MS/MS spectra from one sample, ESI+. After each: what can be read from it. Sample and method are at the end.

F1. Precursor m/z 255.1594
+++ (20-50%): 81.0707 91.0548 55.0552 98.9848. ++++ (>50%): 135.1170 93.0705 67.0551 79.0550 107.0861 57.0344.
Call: Ion C14H23O4+, likely [M+H]+ of C14H22O4; structure open. Confidence 0.72. Collision energy 27.5.
Peaks: 55.0552 C4H7+; 57.0344 C3H5O+ loss of C11H18O3; 67.0551 C5H7+ loss of C9H16O4; 79.0550 C6H7+ loss of C8H16O4; 81.0707 C6H9+ loss of C8H14O4; 91.0548 C7H7+ loss of C7H16O4; 93.0705 C7H9+ loss of C7H14O4; 107.0861 C8H11+ loss of C6H12O4; 135.1170 C10H15+ loss of C4H8O4

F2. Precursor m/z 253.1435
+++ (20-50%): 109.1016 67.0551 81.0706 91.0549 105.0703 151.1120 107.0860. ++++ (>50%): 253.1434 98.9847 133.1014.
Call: Ion formula C14H21O4+; adduct and structure open. Confidence 0.99. Collision energy 27.5.
Peaks: 67.0551 C5H7+ loss of C9H14O4; 81.0706 C6H9+ loss of C8H12O4; 91.0549 C7H7+ loss of C7H14O4; 105.0703 C8H9+ loss of C6H12O4; 107.0860 C8H11+ loss of C6H10O4; 109.1016 C8H13+ loss of C6H8O4; 133.1014 C10H13+ loss of C4H8O4; 151.1120 C10H15O+ loss of C4H6O3; 253.1434 precursor

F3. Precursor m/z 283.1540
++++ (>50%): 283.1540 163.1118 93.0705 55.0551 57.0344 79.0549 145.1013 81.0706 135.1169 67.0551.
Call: Ion C15H23O5+, likely [M+H]+ of C15H22O5; structure open. Confidence 0.81. Collision energy 27.5.
Peaks: 55.0551 C4H7+; 57.0344 C3H5O+; 67.0551 C5H7+; 79.0549 C6H7+; 81.0706 C6H9+; 93.0705 C7H9+ loss of C8H14O5; 135.1169 C10H15+ loss of C5H8O5; 145.1013 C11H13+ loss of C4H10O5; 163.1118 C11H15O+ loss of C4H8O4; 283.1540 precursor

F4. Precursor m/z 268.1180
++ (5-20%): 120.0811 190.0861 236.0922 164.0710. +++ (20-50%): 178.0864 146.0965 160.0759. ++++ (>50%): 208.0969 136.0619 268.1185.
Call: Ion C13H18NO5+, likely [M+H]+ of C13H17NO5; structure open. Likely class: Carboxylic acids and derivatives. Confidence 0.88. Collision energy 27.5.
Peaks: 120.0811 C8H10N+ loss of C5H8O5; 146.0965 C10H12N+ loss of C3H6O5; 160.0759 C10H10NO+ loss of C3H8O4; 164.0710 C9H10NO2+ loss of C4H8O3; 178.0864 C10H12NO2+ loss of C3H6O3; 190.0861 C11H12NO2+ loss of C2H6O3; 208.0969 C11H14NO3+ loss of C2H4O2; 236.0922 C12H14NO4+ loss of CH4O; 268.1185 precursor

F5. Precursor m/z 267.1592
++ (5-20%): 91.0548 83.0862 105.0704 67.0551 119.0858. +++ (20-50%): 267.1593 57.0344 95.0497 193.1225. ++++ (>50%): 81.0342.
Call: Ion C15H23O4+, likely [M+H]+ of C15H22O4; structure open. Confidence 0.75. Collision energy 27.5.
Chance of each structure for C15H22O4 [M+H]+: O=C(CCCCCCCc1ccco1)OCC1CO1 (in silico) 0.14; other 0.86
Peaks: 57.0344 C3H5O+; 67.0551 C5H7+; 81.0342 C5H5O+ loss of C10H18O3; 83.0862 C6H11+ loss of C9H12O4; 91.0548 C7H7+ loss of C8H16O4; 95.0497 C6H7O+ loss of C9H16O3; 105.0704 C8H9+ loss of C7H14O4; 119.0858 C9H11+ loss of C6H12O4; 193.1225 C12H17O2+ loss of C3H6O2; 267.1593 precursor

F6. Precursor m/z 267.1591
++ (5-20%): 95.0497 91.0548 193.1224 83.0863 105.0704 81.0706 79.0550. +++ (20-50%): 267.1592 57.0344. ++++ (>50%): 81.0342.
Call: Ion C15H23O4+, likely [M+H]+ of C15H22O4; structure open. Confidence 0.75. Collision energy 27.5.
Chance of each structure for C15H22O4 [M+H]+: O=C(CCCCCCCc1ccco1)OCC1CO1 (in silico) 0.14; other 0.86
Peaks: 57.0344 C3H5O+; 79.0550 C6H7+ loss of C9H16O4; 81.0342 C5H5O+ loss of C10H18O3; 81.0706 C6H9+ loss of C9H14O4; 83.0863 C6H11+ loss of C9H12O4; 91.0548 C7H7+ loss of C8H16O4; 95.0497 C6H7O+ loss of C9H16O3; 105.0704 C8H9+ loss of C7H14O4; 193.1224 C12H17O2+ loss of C3H6O2; 267.1592 precursor

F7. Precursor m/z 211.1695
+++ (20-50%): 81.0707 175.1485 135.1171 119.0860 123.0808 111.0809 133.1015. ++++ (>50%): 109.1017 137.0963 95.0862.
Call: Ion C13H23O2+, likely [M+H]+ of C13H22O2; structure open. Confidence 0.80. Collision energy 27.5.
Peaks: 81.0707 C6H9+ loss of C7H14O2; 95.0862 C7H11+ loss of C6H12O2; 109.1017 C8H13+ loss of C5H10O2; 111.0809 C7H11O+ loss of C6H12O; 123.0808 C8H11O+ loss of C5H12O; 133.1015 C10H13+ loss of C3H10O2; 135.1171 C10H15+ loss of C3H8O2; 137.0963 C9H13O+ loss of C4H10O; 175.1485 C13H19+ loss of 2 H2O

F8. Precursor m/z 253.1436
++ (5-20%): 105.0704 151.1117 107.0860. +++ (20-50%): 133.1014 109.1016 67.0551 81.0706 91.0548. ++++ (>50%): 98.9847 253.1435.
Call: Ion formula C14H21O4+; adduct and structure open. Confidence 0.99. Collision energy 27.5.
Peaks: 67.0551 C5H7+ loss of C9H14O4; 81.0706 C6H9+ loss of C8H12O4; 91.0548 C7H7+ loss of C7H14O4; 105.0704 C8H9+ loss of C6H12O4; 107.0860 C8H11+ loss of C6H10O4; 109.1016 C8H13+ loss of C6H8O4; 133.1014 C10H13+ loss of C4H8O4; 151.1117 C10H15O+ loss of C4H6O3; 253.1435 precursor

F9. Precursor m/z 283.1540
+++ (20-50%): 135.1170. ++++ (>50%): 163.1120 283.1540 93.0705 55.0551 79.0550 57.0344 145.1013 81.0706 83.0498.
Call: Ion C15H23O5+, likely [M+H]+ of C15H22O5; structure open. Confidence 0.81. Collision energy 27.5.
Peaks: 55.0551 C4H7+; 57.0344 C3H5O+; 79.0550 C6H7+; 81.0706 C6H9+; 83.0498 C5H7O+; 93.0705 C7H9+ loss of C8H14O5; 135.1170 C10H15+ loss of C5H8O5; 145.1013 C11H13+ loss of C4H10O5; 163.1120 C11H15O+ loss of C4H8O4; 283.1540 precursor

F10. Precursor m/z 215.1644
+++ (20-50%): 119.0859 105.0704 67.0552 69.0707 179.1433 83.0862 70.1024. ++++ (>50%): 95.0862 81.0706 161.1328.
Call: Ion C12H23O3+, likely [M+H]+ of C12H22O3; structure open. Confidence 0.84. Collision energy 27.5.
Peaks: 67.0552 C5H7+ loss of C7H16O3; 69.0707 C5H9+ loss of C7H14O3; 81.0706 C6H9+ loss of C6H14O3; 83.0862 C6H11+ loss of C6H12O3; 95.0862 C7H11+ loss of C5H12O3; 105.0704 C8H9+ loss of C4H14O3; 119.0859 C9H11+ loss of C3H12O3; 161.1328 C12H17+ loss of 3 H2O; 179.1433 C12H19O+ loss of 2 H2O

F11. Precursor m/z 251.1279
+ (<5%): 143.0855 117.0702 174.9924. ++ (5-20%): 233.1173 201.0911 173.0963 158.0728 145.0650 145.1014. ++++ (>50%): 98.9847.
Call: Ion formula C14H19O4+; adduct and structure open. Much of the strong signal is not assigned to this ion. Collision energy 27.5.

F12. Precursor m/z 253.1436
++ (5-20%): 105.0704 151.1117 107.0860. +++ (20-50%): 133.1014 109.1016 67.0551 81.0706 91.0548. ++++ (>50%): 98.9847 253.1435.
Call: Ion formula C14H21O4+; adduct and structure open. Confidence 0.99. Collision energy 27.5.
Peaks: 67.0551 C5H7+ loss of C9H14O4; 81.0706 C6H9+ loss of C8H12O4; 91.0548 C7H7+ loss of C7H14O4; 105.0704 C8H9+ loss of C6H12O4; 107.0860 C8H11+ loss of C6H10O4; 109.1016 C8H13+ loss of C6H8O4; 133.1014 C10H13+ loss of C4H8O4; 151.1117 C10H15O+ loss of C4H6O3; 253.1435 precursor

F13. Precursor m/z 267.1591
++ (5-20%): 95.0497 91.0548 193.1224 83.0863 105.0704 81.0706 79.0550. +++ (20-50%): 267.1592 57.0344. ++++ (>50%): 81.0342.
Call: Ion C15H23O4+, likely [M+H]+ of C15H22O4; structure open. Confidence 0.75. Collision energy 27.5.
Chance of each structure for C15H22O4 [M+H]+: O=C(CCCCCCCc1ccco1)OCC1CO1 (in silico) 0.14; other 0.86
Peaks: 57.0344 C3H5O+; 79.0550 C6H7+ loss of C9H16O4; 81.0342 C5H5O+ loss of C10H18O3; 81.0706 C6H9+ loss of C9H14O4; 83.0863 C6H11+ loss of C9H12O4; 91.0548 C7H7+ loss of C8H16O4; 95.0497 C6H7O+ loss of C9H16O3; 105.0704 C8H9+ loss of C7H14O4; 193.1224 C12H17O2+ loss of C3H6O2; 267.1592 precursor

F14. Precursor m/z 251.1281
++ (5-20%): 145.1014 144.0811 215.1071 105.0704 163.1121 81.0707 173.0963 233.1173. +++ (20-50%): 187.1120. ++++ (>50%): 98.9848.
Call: Ion formula C14H19O4+; adduct and structure open. Collision energy 27.5.

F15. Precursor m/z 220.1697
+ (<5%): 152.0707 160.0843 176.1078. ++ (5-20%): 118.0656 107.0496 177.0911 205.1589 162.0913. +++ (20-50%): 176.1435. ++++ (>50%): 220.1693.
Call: Ion C14H22NO+, likely [M+H]+ of C14H21NO; structure open. Confidence 0.81. Collision energy 27.5.
Peaks: 107.0496 C7H7O+ loss of C7H15N; 118.0656 C8H8N+ loss of C6H14O; 162.0913 C10H12NO+ loss of C4H10; 176.1078 C11H14NO+ loss of C3H8; 176.1435 C12H18N+ loss of C2H4O; 220.1693 precursor

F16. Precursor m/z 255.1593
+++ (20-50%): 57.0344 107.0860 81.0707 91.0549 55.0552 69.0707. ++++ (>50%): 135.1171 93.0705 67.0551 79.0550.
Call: Ion C14H23O4+, likely [M+H]+ of C14H22O4; structure open. Confidence 0.72. Collision energy 27.5.
Peaks: 55.0552 C4H7+; 57.0344 C3H5O+ loss of C11H18O3; 67.0551 C5H7+ loss of C9H16O4; 69.0707 C5H9+ loss of C9H14O4; 79.0550 C6H7+ loss of C8H16O4; 81.0707 C6H9+ loss of C8H14O4; 91.0549 C7H7+ loss of C7H16O4; 93.0705 C7H9+ loss of C7H14O4; 107.0860 C8H11+ loss of C6H12O4; 135.1171 C10H15+ loss of C4H8O4

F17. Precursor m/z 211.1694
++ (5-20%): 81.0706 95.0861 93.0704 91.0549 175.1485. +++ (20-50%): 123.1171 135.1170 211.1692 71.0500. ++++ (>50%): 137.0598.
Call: Ion C13H23O2+, likely [M+H]+ of C13H22O2; structure open. Confidence 0.94. Collision energy 27.5.
Peaks: 71.0500 C4H7O+ loss of C9H16O; 81.0706 C6H9+ loss of C7H14O2; 91.0549 C7H7+ loss of C6H16O2; 93.0704 C7H9+ loss of C6H14O2; 95.0861 C7H11+ loss of C6H12O2; 123.1171 C9H15+ loss of C4H8O2; 135.1170 C10H15+ loss of C3H8O2; 175.1485 C13H19+ loss of 2 H2O; 211.1692 precursor

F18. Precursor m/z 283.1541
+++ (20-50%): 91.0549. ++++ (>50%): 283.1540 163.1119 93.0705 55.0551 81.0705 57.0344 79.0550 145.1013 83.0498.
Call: Ion C15H23O5+, likely [M+H]+ of C15H22O5; structure open. Confidence 0.81. Collision energy 27.5.
Peaks: 55.0551 C4H7+; 57.0344 C3H5O+; 79.0550 C6H7+; 81.0705 C6H9+; 83.0498 C5H7O+; 91.0549 C7H7+ loss of C8H16O5; 93.0705 C7H9+ loss of C8H14O5; 145.1013 C11H13+ loss of C4H10O5; 163.1119 C11H15O+ loss of C4H8O4; 283.1540 precursor

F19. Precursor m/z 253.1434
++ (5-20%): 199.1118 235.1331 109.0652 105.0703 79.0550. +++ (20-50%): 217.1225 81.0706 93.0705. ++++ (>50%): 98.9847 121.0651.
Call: Ion formula C14H21O4+; adduct and structure open. Confidence 1.00. Collision energy 27.5.
Peaks: 79.0550 C6H7+ loss of C8H14O4; 81.0706 C6H9+ loss of C8H12O4; 93.0705 C7H9+ loss of C7H12O4; 105.0703 C8H9+ loss of C6H12O4; 109.0652 C7H9O+ loss of C7H12O3; 121.0651 C8H9O+ loss of C6H12O3; 199.1118 C14H15O+ loss of 3 H2O; 217.1225 C14H17O2+ loss of 2 H2O; 235.1331 C14H19O3+ loss of H2O

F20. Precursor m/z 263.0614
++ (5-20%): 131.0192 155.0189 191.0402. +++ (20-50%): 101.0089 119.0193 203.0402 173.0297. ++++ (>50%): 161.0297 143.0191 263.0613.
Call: Precursor loses C2H4O2 to 203.0402, C5H8O4 to 131.0192, C6H10O5 to 101.0089. Collision energy 27.5.

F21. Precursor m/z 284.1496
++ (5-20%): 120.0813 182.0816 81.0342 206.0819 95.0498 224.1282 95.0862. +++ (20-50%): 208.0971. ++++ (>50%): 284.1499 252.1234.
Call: Ion C14H22NO5+, likely [M+H]+ of C14H21NO5; structure open. Confidence 0.83. Collision energy 27.5.
Peaks: 81.0342 C5H5O+; 95.0498 C6H7O+ loss of C8H15NO4; 95.0862 C7H11+ loss of C7H11NO5; 120.0813 C8H10N+ loss of C6H12O5; 182.0816 C9H12NO3+ loss of C5H10O2; 206.0819 C11H12NO3+ loss of C3H10O2; 208.0971 C11H14NO3+ loss of C3H8O2; 224.1282 C12H18NO3+ loss of C2H4O2; 252.1234 C13H18NO4+ loss of CH4O; 284.1499 precursor

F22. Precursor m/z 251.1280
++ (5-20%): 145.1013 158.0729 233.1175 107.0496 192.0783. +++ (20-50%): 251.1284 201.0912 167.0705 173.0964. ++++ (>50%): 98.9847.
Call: Ion formula C14H19O4+; adduct and structure open. Confidence 0.99. Collision energy 27.5.
Peaks: 107.0496 C7H7O+ loss of C7H12O3; 145.1013 C11H13+ loss of C3H6O4; 158.0729 C11H10O+•; 167.0705 C9H11O3+ loss of C5H8O; 173.0964 C12H13O+ loss of C2H6O3; 192.0783 C11H12O3+•; 201.0912 C13H13O2+ loss of CH6O2; 233.1175 C14H17O3+ loss of H2O; 251.1284 precursor

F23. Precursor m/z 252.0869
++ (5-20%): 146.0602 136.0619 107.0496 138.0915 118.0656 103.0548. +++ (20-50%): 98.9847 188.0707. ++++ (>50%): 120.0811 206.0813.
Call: [M+H]+ of C12H13NO5, probably n-carboxyacetyl-d-phenylalanine, O=C(O)CC(=O)NC(Cc1ccccc1)C(=O)O. Likely class: Carboxylic acids and derivatives. Confidence 0.72. Collision energy 27.5.
Chance of each structure for C12H13NO5 [M+H]+: n-carboxyacetyl-d-phenylalanine, O=C(O)CC(=O)NC(Cc1ccccc1)C(=O)O 0.72; other 0.28
Peaks: 103.0548 C8H7+ loss of C4H7NO5; 107.0496 C7H7O+ loss of C5H7NO4; 118.0656 C8H8N+ loss of C4H6O5; 120.0811 C8H10N+ phenylalanine immonium; 138.0915 C8H12NO+ loss of C4H2O4; 146.0602 C9H8NO+ loss of C3H6O4; 188.0707 C11H10NO2+ loss of CH2O2 + H2O; 206.0813 C11H12NO3+ loss of CH2O2

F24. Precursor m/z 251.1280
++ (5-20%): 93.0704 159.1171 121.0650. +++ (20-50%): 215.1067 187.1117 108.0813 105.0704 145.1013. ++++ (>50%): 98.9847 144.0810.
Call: Ion formula C14H19O4+; adduct and structure open. Confidence 1.00. Collision energy 27.5.
Peaks: 93.0704 C7H9+ loss of C7H10O4; 105.0704 C8H9+ loss of C6H10O4; 121.0650 C8H9O+ loss of C6H10O3; 145.1013 C11H13+ loss of C3H6O4; 159.1171 C12H15+ loss of C2H4O4; 187.1117 C13H15O+ loss of CH2O2 + H2O; 215.1067 C14H15O2+ loss of 2 H2O

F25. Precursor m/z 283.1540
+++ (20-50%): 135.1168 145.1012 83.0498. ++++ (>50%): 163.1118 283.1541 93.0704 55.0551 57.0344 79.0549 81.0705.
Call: Ion C15H23O5+, likely [M+H]+ of C15H22O5; structure open. Confidence 0.79. Collision energy 27.5.
Peaks: 55.0551 C4H7+; 57.0344 C3H5O+; 79.0549 C6H7+; 81.0705 C6H9+; 83.0498 C5H7O+; 93.0704 C7H9+ loss of C8H14O5; 135.1168 C10H15+ loss of C5H8O5; 145.1012 C11H13+ loss of C4H10O5; 163.1118 C11H15O+ loss of C4H8O4; 283.1541 precursor

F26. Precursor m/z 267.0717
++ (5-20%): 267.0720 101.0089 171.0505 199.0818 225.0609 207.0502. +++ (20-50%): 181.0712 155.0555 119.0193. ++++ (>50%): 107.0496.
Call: Ranked ion formulas (unconfirmed): C9H15O9+ (score 0.85, explains 72%). If C9H15O9+: peaks explained: 225.0609 C7H13O8+, 207.0502 C7H11O7+, 181.0712 C6H13O6+, 171.0505 C4H11O7+, 155.0555 C4H11O6+, 107.0496 C7H7O+. Precursor loses C2H2O to 225.0609, C2H4O2 to 207.0502, C3H2O3 to 181.0712. Collision energy 27.5.

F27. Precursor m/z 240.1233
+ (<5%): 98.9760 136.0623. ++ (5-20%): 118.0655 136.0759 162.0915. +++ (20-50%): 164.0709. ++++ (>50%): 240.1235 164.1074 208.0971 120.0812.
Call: Ion C12H18NO4+, likely [M+H]+ of C12H17NO4; structure open. Confidence 0.74. Collision energy 27.5.
Peaks: 118.0655 C8H8N+ loss of C4H10O4; 120.0812 C8H10N+ loss of C4H8O4; 136.0759 C8H10NO+ loss of C4H8O3; 162.0915 C10H12NO+ loss of C2H6O3; 164.0709 C9H10NO2+ loss of C3H8O2; 164.1074 C10H14NO+ loss of C2H4O3; 208.0971 C11H14NO3+ loss of CH4O; 240.1235 precursor

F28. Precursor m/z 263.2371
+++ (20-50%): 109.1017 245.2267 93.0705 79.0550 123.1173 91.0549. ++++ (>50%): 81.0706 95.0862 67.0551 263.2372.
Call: Ion formula C18H31O+; adduct and structure open. Confidence 1.00. Collision energy 27.5.
Peaks: 67.0551 C5H7+ loss of C13H24O; 79.0550 C6H7+ loss of C12H24O; 81.0706 C6H9+ loss of C12H22O; 91.0549 C7H7+ loss of C11H24O; 93.0705 C7H9+ loss of C11H22O; 95.0862 C7H11+ loss of C11H20O; 109.1017 C8H13+ loss of C10H18O; 123.1173 C9H15+ loss of C9H16O; 245.2267 C18H29+ loss of H2O; 263.2372 precursor

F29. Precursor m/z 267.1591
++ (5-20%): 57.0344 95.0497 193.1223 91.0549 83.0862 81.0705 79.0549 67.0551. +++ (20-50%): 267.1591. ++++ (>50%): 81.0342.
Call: Ion C15H23O4+, likely [M+H]+ of C15H22O4; structure open. Confidence 0.75. Collision energy 27.5.
Chance of each structure for C15H22O4 [M+H]+: O=C(CCCCCCCc1ccco1)OCC1CO1 (in silico) 0.14; other 0.86
Peaks: 57.0344 C3H5O+; 67.0551 C5H7+; 79.0549 C6H7+ loss of C9H16O4; 81.0342 C5H5O+ loss of C10H18O3; 81.0705 C6H9+ loss of C9H14O4; 83.0862 C6H11+ loss of C9H12O4; 91.0549 C7H7+ loss of C8H16O4; 95.0497 C6H7O+ loss of C9H16O3; 193.1223 C12H17O2+ loss of C3H6O2; 267.1591 precursor

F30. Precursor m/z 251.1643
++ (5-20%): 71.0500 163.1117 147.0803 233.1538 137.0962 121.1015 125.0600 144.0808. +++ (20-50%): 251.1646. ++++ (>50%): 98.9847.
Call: Ion C15H23O3+, likely [M+H]+ of C15H22O3; structure open. Much of the strong signal is not assigned to this ion. Collision energy 27.5.

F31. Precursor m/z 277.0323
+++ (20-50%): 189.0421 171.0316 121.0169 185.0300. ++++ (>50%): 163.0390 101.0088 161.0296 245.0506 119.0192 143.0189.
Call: Unknown. Collision energy 27.5.

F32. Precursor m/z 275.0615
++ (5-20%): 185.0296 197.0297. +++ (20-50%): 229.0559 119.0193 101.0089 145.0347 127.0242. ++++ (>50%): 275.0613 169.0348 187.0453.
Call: Precursor loses CH2O2 to 229.0559. Collision energy 27.5.

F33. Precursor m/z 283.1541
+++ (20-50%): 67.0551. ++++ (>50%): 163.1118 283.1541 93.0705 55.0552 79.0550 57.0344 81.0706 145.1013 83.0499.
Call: Ion C15H23O5+, likely [M+H]+ of C15H22O5; structure open. Confidence 0.79. Collision energy 27.5.
Peaks: 55.0552 C4H7+; 57.0344 C3H5O+; 67.0551 C5H7+; 79.0550 C6H7+; 81.0706 C6H9+; 83.0499 C5H7O+; 93.0705 C7H9+ loss of C8H14O5; 145.1013 C11H13+ loss of C4H10O5; 163.1118 C11H15O+ loss of C4H8O4; 283.1541 precursor

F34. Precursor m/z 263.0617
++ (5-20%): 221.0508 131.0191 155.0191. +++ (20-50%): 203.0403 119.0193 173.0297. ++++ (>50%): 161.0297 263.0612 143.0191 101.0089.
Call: Precursor loses C2H2O to 221.0508, C2H4O2 to 203.0403, C5H8O4 to 131.0191, C6H10O5 to 101.0089. Collision energy 27.5.

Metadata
Species named by the depositors: Nyssa sinensis
Mass spectrometer: Q Exactive
Study: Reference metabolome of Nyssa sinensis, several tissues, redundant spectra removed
